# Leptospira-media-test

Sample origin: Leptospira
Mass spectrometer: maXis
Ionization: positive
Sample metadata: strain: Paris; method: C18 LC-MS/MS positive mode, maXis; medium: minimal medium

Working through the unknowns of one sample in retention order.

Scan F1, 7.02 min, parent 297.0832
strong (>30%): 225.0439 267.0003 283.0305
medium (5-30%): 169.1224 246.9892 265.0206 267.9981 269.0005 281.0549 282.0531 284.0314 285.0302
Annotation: Likely siloxane background ion. A better scan would help confirm this.

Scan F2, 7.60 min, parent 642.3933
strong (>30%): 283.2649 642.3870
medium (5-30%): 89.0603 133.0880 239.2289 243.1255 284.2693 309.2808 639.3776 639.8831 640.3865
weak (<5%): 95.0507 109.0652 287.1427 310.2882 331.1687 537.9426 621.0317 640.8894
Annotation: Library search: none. No confident formula. Low-mass fragments fit 109.0652 C7H9O+, 89.0603 C4H9O2+. Often a marker: 89.0603 (polyethylene glycol unit); isomers are possible.

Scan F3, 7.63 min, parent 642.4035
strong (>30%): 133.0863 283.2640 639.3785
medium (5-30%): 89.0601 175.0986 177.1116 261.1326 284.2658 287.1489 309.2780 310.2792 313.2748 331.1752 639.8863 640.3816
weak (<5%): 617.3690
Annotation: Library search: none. No confident formula. Low-mass fragments fit 133.0863 C6H13O3+, 89.0601 C4H9O2+. Often a marker: 133.0863 (polyethylene glycol unit); isomers are possible.

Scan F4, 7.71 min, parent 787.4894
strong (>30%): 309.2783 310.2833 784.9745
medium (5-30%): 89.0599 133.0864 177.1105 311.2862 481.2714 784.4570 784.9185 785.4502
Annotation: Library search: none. No confident formula. Low-mass fragments fit 133.0864 C6H13O3+, 89.0599 C4H9O2+. Often a marker: 133.0864 (polyethylene glycol unit); isomers are possible.

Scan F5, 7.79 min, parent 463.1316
strong (>30%): 223.0644 225.0443 299.0631 300.0633
medium (5-30%): 167.0598 207.0351 224.0639 226.0450 227.0286 281.0506 285.0115 286.0136 297.0846 301.0612 355.0692
weak (<5%): 149.0445 282.0482 283.0331 356.0727 359.0333
Annotation: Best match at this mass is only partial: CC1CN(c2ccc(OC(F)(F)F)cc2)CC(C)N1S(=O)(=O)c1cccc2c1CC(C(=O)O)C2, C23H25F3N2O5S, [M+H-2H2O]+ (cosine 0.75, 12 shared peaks). No confident formula.

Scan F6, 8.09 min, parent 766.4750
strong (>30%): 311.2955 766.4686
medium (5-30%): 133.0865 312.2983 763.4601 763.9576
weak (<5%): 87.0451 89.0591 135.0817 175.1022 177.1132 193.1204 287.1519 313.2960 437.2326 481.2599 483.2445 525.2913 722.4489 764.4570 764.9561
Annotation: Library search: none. No confident formula. Low-mass fragments fit 133.0865 C6H13O3+, 89.0591 C4H9O2+. Often a marker: 133.0865 (polyethylene glycol unit); isomers are possible.

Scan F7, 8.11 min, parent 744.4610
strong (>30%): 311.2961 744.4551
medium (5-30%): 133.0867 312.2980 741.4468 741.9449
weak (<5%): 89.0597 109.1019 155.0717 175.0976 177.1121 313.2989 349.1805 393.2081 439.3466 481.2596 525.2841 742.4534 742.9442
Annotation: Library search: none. No confident formula. Low-mass fragments fit 133.0867 C6H13O3+, 89.0597 C4H9O2+. Often a marker: 133.0867 (polyethylene glycol unit); isomers are possible.

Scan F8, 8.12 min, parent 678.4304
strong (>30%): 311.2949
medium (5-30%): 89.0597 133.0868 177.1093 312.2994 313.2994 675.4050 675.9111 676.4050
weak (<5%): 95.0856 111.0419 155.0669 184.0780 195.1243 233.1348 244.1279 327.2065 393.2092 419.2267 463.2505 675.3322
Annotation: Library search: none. No confident formula. Low-mass fragments fit 133.0868 C6H13O3+, 89.0597 C4H9O2+.

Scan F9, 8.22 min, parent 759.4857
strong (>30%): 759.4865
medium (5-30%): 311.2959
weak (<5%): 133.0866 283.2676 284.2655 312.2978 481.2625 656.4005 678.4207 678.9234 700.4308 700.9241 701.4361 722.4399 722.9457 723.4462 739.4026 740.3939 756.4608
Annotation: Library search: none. No confident formula. Low-mass fragments fit 133.0866 C6H13O3+.

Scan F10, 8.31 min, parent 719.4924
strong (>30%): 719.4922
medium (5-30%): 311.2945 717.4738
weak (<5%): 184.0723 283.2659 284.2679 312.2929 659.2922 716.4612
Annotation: The ion is C36H72NaO12+. This ion alone may not settle the call.

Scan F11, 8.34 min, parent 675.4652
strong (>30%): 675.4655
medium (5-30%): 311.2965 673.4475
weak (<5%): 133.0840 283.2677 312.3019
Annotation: The ion is C34H68NaO11+. This ion alone may not settle the call.

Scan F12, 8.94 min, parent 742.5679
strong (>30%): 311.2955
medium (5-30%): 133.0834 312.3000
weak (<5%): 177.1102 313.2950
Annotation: Tentative composition C38H80NO12+. This ion alone may not settle the call.
Annotated peaks: 311.2955 C20H39O2+

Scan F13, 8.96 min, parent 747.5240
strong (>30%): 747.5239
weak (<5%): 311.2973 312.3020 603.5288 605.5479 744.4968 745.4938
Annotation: Tentative composition C38H76NaO12+. A better scan would help confirm this.

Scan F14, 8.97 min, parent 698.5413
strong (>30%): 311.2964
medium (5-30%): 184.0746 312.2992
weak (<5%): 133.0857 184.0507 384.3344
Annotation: Tentative composition C36H76NO11+. A better scan would help confirm this.

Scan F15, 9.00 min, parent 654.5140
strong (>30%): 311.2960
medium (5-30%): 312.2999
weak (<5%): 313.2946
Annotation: C34H72NO10+; most likely C34H68O10 as [M+NH4]+. No structure assigned.
Annotated peaks: 311.2960 C20H39O2+
Possible structures for C34H68O10 [M+NH4]+ (probability): CCCCCCCCCCCCCCCCCC(=O)OCCOCCOCCOCCOCCOCCOCCOCCO 40%; not listed 60%

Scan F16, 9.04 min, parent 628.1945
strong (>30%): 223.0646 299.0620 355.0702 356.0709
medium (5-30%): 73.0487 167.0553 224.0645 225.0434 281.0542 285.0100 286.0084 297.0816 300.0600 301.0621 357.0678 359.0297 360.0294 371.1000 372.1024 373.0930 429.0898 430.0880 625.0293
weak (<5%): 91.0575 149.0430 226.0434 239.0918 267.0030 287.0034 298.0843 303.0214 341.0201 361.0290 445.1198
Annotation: Likely siloxane background ion.
